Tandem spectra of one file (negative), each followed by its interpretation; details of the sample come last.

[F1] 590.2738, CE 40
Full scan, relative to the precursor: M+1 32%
74.9090:6 77.8905:6 78.9578:53[O3P-] 112.9841:28 116.9270:13 120.9866:7 152.9949:100[C3H6O5P-] 185.8773:6 201.9434:6 217.9983:75 248.9595:8 253.2168:63[C16H29O2-] 274.1578:7 292.0582:19 374.1643:7 407.2231:13 455.2393:10[C20H40O9P-] 546.2842:44 547.9335:7
ID: Ion formula probably C27H45NO11P-. Confidence 0.54. Observed at 8.8 min.

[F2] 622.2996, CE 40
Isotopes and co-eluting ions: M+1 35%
77.9763:11 78.9579:54[O3P-] 81.9538:11 109.1060:10 152.9947:100[C3H6O5P-] 159.0439:11[C10H7O2-] 211.9270:10 220.9945:12 253.2174:29[C16H29O2-] 421.2361:13 546.2833:29
ID: Likely the lipid PS 22:2;O2 (C28H50NO12P, [M-H]-). Confidence 0.74. Observed at 8.8 min.

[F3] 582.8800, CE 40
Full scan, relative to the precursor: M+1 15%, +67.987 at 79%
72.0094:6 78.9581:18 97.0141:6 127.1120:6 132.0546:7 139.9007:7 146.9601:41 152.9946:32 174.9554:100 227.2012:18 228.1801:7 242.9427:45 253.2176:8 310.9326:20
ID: Likely inorganic or metal-containing ion. Confidence 0.80. Observed at 8.8 min.

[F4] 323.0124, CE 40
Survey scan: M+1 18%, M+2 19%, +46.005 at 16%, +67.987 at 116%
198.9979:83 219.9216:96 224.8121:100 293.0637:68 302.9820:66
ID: Likely inorganic or metal-containing ion. Confidence 0.65. Observed at 8.8 min.

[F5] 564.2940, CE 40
78.0355:3 78.9578:62[O3P-] 96.9682:6[H2O4P-] 152.9947:100[C3H6O5P-] 218.0456:9[C11H8NO4-] 218.0723:30 223.1367:5 227.2007:34[C14H27O2-] 253.2173:14[C16H29O2-] 279.2341:4 292.0591:7 381.2048:11 394.7761:4 491.4977:4 520.2669:32[C24H43NO9P- loss of C2H4O] 564.2927:13[C26H47NO10P- (precursor)]
ID: Likely the lipid PS 20:1 (C26H48NO10P, [M-H]-). Confidence 0.76. The spectrum may be mixed. Observed at 8.8 min.

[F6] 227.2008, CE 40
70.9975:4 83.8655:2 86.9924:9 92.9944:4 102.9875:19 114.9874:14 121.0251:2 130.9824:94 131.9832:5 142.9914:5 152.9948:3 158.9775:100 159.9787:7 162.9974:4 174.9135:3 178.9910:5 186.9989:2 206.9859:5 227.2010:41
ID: Ion formula probably C14H27O2-. This scan alone may not settle the call. Some main peaks are unassigned, so the spectrum may be mixed. The spectrum may be mixed. Observed at 8.8 min.

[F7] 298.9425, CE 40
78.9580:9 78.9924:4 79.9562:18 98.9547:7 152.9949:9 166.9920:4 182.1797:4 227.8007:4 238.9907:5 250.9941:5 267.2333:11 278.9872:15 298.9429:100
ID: Likely inorganic or metal-containing ion. This scan alone may not settle the call. Confidence 0.78. The spectrum may be mixed. Observed at 8.8 min.

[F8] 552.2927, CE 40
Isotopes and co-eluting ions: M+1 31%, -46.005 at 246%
78.9578:33[O3P-] 131.9016:8 133.8801:7 152.9947:35[C3H6O5P-] 160.1875:9 217.9089:31 217.9496:14 218.1038:7[C9H16NO5-] 224.8108:11 227.2014:100[C14H27O2-] 429.6663:11 552.2965:33[C25H47NO10P- (precursor)]
ID: Ion formula probably C25H47NO10P-. This scan alone may not settle the call. Confidence 0.71. Observed at 8.8 min.

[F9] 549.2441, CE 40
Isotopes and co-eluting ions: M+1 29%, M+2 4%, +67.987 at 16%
78.9579:8[O3P-] 124.1080:1 152.9946:15 227.0325:2 253.1496:1 253.1859:3 253.2171:100[C16H29O2-] 253.2479:3 254.2217:3 272.0596:1 481.2568:58 481.3373:1 482.2642:2 494.1313:1
ID: Likely the lipid LPG 16:1 (C22H43O9P, [M-H+HCOONa]-). This ion alone may not settle the call. Confidence 0.81. Observed at 8.8 min.

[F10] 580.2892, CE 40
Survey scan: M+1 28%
78.9578:86[O3P-] 152.9943:100[C3H6O5P-] 218.8366:50 218.8636:58 253.2164:24[C16H29O2-] 337.3601:12 393.1732:15 407.2200:15[C19H36O7P-]
ID: C26H47NO11P-; most likely C26H48NO11P as [M-H]-. No structure assigned. Likely class: Glycerophospholipids. This scan alone may not settle the call. Confidence 0.87. Observed at 8.8 min.

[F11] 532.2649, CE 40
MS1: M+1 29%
78.9575:30[O3P-] 152.9944:27 175.1914:14 227.2036:16 267.2315:100 276.9151:13 464.2794:58 472.3856:13 532.2632:15[C23H44NNaO9P- (precursor)]
ID: Likely the lipid LPE 17:1 (C22H44NO7P, [M-H+HCOONa]-). This ion alone may not settle the call. Confidence 0.75. Observed at 8.8 min.

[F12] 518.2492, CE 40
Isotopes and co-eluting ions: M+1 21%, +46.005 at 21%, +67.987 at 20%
50.0290:2 52.9837:2 56.9100:1 78.9578:16[O3P-] 116.1457:2 140.0104:6[C2H7NO4P-] 152.9944:4 164.0961:2 166.9195:2 196.0378:10 214.0462:3 253.1723:2 253.2171:100[C16H29O2-] 253.2486:3 254.2203:2 342.1839:2 361.3782:2 374.4476:2 450.2006:2 450.2625:79 464.9891:2 518.2427:2
ID: Ion formula probably C24H41NO9P-. This ion alone may not settle the call. Confidence 0.61. Observed at 8.8 min.

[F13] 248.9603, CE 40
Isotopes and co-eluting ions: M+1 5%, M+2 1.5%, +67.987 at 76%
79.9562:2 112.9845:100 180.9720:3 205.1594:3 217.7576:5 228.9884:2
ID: The ion is C10H2O6P-. May be an in-source fragment. Some main peaks are unassigned, so the spectrum may be mixed. Observed at 8.8 min.

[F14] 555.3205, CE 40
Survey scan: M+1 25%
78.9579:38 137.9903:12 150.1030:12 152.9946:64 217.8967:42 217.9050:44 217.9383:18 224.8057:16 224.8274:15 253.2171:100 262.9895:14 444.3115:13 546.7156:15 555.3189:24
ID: Ion formula probably C26H51O10S-. This ion alone may not settle the call. Some main peaks are unassigned, so the spectrum may be mixed. Observed at 8.8 min.

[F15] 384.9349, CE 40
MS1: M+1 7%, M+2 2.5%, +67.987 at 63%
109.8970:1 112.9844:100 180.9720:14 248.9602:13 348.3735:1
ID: Probably not a sample metabolite as such: salt cluster ion, C6O6F9Na2-. Confidence 0.96. Observed at 8.8 min.

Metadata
Organism: Edwardsiella tarda
Mass spectrometer: Agilent 6470A
Treatment: exogenous L-arginine
Time: 5 h
Strain: ATCC 15947
Material: Bacterial cells
Medium: M9 minimal medium
Run details: chromatography: Normal phase; Agilent ZORBAX Eclipse Plus C18 (100 x 2.1 mm, 3.5 µm)
Project: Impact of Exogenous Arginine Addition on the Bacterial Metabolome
